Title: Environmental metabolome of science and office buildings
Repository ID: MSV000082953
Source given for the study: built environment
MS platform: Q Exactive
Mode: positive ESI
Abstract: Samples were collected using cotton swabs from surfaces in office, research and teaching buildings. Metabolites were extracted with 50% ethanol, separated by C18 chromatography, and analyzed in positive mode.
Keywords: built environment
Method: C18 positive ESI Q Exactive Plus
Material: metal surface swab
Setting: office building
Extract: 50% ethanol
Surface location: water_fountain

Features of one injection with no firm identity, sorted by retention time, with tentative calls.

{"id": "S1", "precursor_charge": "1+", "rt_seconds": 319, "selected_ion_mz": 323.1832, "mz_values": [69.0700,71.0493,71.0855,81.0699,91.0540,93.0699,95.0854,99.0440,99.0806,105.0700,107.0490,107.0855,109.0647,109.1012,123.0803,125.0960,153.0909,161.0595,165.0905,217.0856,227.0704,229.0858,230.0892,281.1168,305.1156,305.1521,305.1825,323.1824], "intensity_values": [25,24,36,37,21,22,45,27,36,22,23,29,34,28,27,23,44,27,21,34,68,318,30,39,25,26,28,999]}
Best ion formula, uncertain: C16H28NaO5+. A better scan would help confirm this.

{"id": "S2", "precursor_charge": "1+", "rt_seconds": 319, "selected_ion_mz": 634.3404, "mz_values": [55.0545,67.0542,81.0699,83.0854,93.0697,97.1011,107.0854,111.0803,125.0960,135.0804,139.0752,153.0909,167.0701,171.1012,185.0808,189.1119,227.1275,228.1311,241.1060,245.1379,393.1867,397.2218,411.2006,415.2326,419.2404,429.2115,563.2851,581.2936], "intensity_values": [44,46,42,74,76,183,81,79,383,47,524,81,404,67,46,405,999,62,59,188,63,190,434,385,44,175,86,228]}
Best ion formula, uncertain: C30H52NO13+.
Peak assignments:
581.2936 C30H45O11+
563.2851 C30H43O10+
429.2115 C21H33O9+
415.2326 C21H35O8+
411.2006 C21H31O8+
397.2218 C21H33O7+
245.1379 C12H21O5+
241.1060 C12H17O5+
227.1275 C12H19O4+
189.1119 C9H17O4+
185.0808 C9H13O4+
171.1012 C9H15O3+
167.0701 C9H11O3+
153.0909 C9H13O2+
139.0752 C8H11O2+
135.0804 C9H11O+
125.0960 C8H13O+
111.0803 C7H11O+
107.0854 C8H11+
97.1011 C7H13+
93.0697 C7H9+
83.0854 C6H11+
81.0699 C6H9+
67.0542 C5H7+
55.0545 C4H7+

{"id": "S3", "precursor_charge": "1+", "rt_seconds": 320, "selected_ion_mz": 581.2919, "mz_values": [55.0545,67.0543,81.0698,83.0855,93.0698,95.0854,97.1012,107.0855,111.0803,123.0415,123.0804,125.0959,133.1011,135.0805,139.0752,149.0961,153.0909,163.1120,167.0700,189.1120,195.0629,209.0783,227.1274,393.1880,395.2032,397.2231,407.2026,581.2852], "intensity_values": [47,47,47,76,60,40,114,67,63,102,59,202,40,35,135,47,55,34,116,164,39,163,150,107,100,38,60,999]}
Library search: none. Candidate ion formulas, none certain: C28H46NaO11+ 0.23. Fragments with one fitting formula: 163.1120 C11H15O+, 153.0909 C9H13O2+, 149.0961 C10H13O+, 139.0752 C8H11O2+, 135.0805 C9H11O+, 133.1011 C10H13+, 125.0959 C8H13O+, 123.0804 C8H11O+, 111.0803 C7H11O+, 107.0855 C8H11+, 97.1012 C7H13+, 95.0854 C7H11+, 93.0698 C7H9+, 83.0855 C6H11+, 81.0698 C6H9+, 67.0543 C5H7+, 55.0545 C4H7+.

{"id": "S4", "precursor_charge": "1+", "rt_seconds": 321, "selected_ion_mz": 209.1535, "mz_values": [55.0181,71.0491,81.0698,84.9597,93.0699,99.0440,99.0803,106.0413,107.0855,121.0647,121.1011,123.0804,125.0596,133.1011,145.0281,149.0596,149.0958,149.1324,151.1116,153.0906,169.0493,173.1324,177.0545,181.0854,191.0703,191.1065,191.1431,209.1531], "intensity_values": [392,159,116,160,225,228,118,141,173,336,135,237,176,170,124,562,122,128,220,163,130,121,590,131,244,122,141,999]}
C13H21O2+; most likely C13H20O2 as [M+H]+. No structure assigned.
Peak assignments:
209.1531 precursor
191.1431 C13H19O+
173.1324 C13H17+
153.0906 C9H13O2+
151.1116 C10H15O+
149.1324 C11H17+
149.0958 C10H13O+
133.1011 C10H13+
125.0596 C7H9O2+
123.0804 C8H11O+
121.1011 C9H13+
121.0647 C8H9O+
107.0855 C8H11+
106.0413 C7H6O+•
99.0803 C6H11O+
99.0440 C5H7O2+
93.0699 C7H9+
81.0698 C6H9+
71.0491 C4H7O+
55.0181 C3H3O+

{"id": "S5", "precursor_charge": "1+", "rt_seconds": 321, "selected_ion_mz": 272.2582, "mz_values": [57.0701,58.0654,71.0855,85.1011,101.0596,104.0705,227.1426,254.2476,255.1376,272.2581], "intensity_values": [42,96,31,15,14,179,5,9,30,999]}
Likely 2-(Dodecyldimethylammonio)acetate, CCCCCCCCCCCC[N+](C)(C)CC(=O)[O-] or a close isomer (C16H33NO2, [M+H]+).
Candidates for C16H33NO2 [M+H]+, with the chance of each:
2-(Dodecyldimethylammonio)acetate, CCCCCCCCCCCC[N+](C)(C)CC(=O)[O-], p=0.82
other, p=0.18
Peak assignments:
272.2581 precursor
254.2476 C16H32NO+
104.0705 C4H10NO2+
101.0596 C5H9O2+
85.1011 C6H13+
71.0855 C5H11+
58.0654 C3H8N+
57.0701 C4H9+

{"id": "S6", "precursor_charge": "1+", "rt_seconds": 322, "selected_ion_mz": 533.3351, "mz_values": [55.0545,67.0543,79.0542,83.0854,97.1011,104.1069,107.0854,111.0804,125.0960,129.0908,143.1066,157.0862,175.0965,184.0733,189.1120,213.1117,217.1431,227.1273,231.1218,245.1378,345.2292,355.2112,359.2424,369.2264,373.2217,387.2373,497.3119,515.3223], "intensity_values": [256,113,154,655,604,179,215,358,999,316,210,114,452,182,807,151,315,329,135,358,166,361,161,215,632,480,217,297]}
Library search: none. Candidate ion formulas, none certain: C26H50N2O7P+ 0.61. Top candidate: [M+H]+ of C26H49N2O7P. Under C26H50N2O7P+: main product ions: 515.3223 C26H48N2O6P+, 497.3119 C26H46N2O5P+, 345.2292 C17H34N2O3P+, 227.1273 C12H19O4+, 217.1431 C11H21O4+, 213.1117 C11H17O4+, 189.1120 C9H17O4+, 184.0733 C5H15NO4P+, 175.0965 C8H15O4+, 157.0862 C8H13O3+, 143.1066 C8H15O2+, 129.0908 C7H13O2+, 125.0960 C8H13O+, 111.0804 C7H11O+, 107.0854 C8H11+, 104.1069 C5H14NO+, 97.1011 C7H13+, 83.0854 C6H11+, 79.0542 C6H7+, 67.0543 C5H7+, 55.0545 C4H7+.

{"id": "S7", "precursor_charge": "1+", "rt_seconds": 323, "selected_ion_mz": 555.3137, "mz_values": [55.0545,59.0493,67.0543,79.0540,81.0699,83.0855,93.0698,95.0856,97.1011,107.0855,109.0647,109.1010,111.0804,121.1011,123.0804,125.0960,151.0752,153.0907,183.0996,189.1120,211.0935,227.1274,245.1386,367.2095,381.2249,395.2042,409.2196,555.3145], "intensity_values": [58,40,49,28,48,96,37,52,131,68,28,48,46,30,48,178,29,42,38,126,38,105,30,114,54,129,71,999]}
Best ion formula, uncertain: C27H48NaO10+.
Peak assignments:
555.3145 precursor
409.2196 C20H34NaO7+
395.2042 C19H32NaO7+
381.2249 C19H34NaO6+
367.2095 C18H32NaO6+
245.1386 C12H21O5+
227.1274 C12H19O4+
211.0935 C9H16NaO4+
189.1120 C9H17O4+
183.0996 C8H16NaO3+
153.0907 C9H13O2+
151.0752 C9H11O2+
125.0960 C8H13O+
123.0804 C8H11O+
121.1011 C9H13+
111.0804 C7H11O+
109.1010 C8H13+
109.0647 C7H9O+
107.0855 C8H11+
97.1011 C7H13+
95.0856 C7H11+
93.0698 C7H9+
83.0855 C6H11+
81.0699 C6H9+
79.0540 C6H7+
67.0543 C5H7+
59.0493 C3H7O+
55.0545 C4H7+

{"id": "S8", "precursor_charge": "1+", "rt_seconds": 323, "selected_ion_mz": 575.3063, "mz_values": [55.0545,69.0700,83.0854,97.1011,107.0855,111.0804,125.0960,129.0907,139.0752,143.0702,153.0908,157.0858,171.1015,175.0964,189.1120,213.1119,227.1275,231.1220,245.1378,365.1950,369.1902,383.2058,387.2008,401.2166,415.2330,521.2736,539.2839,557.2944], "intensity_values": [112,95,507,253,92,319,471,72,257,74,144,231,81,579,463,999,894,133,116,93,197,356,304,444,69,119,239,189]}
Best ion formula, uncertain: C28H47O12+.
Peak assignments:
557.2944 C28H45O11+
539.2839 C28H43O10+
521.2736 C28H41O9+
415.2330 C21H35O8+
401.2166 C20H33O8+
387.2008 C19H31O8+
383.2058 C20H31O7+
369.1902 C19H29O7+
365.1950 C20H29O6+
245.1378 C12H21O5+
231.1220 C11H19O5+
227.1275 C12H19O4+
213.1119 C11H17O4+
189.1120 C9H17O4+
175.0964 C8H15O4+
171.1015 C9H15O3+
157.0858 C8H13O3+
153.0908 C9H13O2+
143.0702 C7H11O3+
139.0752 C8H11O2+
129.0907 C7H13O2+
125.0960 C8H13O+
111.0804 C7H11O+
107.0855 C8H11+
97.1011 C7H13+
83.0854 C6H11+
69.0700 C5H9+
55.0545 C4H7+
